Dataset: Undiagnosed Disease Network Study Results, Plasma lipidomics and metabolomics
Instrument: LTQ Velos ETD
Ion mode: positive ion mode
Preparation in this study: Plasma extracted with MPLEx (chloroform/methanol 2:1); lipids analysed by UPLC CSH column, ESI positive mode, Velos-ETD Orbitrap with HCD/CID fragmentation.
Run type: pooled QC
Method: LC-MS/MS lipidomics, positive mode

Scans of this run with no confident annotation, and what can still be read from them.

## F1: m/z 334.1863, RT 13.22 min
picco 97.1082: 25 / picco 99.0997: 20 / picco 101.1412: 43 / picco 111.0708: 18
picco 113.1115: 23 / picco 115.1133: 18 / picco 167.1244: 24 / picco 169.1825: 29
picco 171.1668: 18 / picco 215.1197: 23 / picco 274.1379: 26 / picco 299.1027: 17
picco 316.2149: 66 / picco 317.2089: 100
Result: Tentative composition C15H28NO7+. A better scan would help confirm this.

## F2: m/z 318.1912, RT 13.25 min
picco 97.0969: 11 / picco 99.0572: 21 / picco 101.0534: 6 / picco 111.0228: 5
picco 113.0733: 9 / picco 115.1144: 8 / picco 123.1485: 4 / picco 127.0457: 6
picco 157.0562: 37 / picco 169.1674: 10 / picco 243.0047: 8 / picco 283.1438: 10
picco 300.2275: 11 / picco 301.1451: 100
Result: Composition C15H28NO6+; not identified further. A better scan would help confirm this. Some main peaks are unassigned, so the spectrum may be mixed.

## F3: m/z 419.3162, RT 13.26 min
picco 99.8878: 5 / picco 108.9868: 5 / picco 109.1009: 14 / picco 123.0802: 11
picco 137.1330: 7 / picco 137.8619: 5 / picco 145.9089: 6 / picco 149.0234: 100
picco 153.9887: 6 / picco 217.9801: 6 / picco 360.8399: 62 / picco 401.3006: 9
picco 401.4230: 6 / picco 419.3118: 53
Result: Small ions: 137.1330 C10H17+, 123.0802 C8H11O+, 109.1009 C8H13+.

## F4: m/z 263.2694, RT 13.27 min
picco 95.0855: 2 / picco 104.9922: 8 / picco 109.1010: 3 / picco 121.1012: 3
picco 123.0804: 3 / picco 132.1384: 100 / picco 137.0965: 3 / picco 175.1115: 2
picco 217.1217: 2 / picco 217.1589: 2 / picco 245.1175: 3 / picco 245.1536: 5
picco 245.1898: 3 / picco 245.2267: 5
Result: Tentative composition C14H35N2O2+.
Peak formulas, by exact mass: 132.1384 C7H18NO+

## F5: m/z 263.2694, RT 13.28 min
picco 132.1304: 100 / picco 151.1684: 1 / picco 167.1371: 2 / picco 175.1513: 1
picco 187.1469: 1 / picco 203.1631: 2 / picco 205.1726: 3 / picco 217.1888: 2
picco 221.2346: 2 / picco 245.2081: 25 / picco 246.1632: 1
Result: Tentative composition C14H35N2O2+. A better scan would help confirm this. Some main peaks are unassigned, so the spectrum may be mixed.

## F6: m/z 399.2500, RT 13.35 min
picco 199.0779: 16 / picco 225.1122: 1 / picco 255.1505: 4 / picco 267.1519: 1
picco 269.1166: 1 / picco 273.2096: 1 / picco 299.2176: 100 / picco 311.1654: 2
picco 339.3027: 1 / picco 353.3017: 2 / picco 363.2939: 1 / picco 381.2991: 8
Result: Composition C18H40O7P+; not identified further. A better scan would help confirm this.

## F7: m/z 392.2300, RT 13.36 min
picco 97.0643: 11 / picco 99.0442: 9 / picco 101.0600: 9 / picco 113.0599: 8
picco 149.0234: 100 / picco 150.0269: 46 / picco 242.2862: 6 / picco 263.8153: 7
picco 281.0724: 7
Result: Small ions: 113.0599 C6H9O2+, 101.0600 C5H9O2+, 99.0442 C5H7O2+.

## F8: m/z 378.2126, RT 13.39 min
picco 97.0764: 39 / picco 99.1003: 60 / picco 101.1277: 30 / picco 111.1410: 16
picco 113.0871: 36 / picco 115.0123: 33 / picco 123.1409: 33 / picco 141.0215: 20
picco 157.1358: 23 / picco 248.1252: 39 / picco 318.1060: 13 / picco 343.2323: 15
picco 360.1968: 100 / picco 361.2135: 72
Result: Small ions: 97.0764 C5H9N2+.
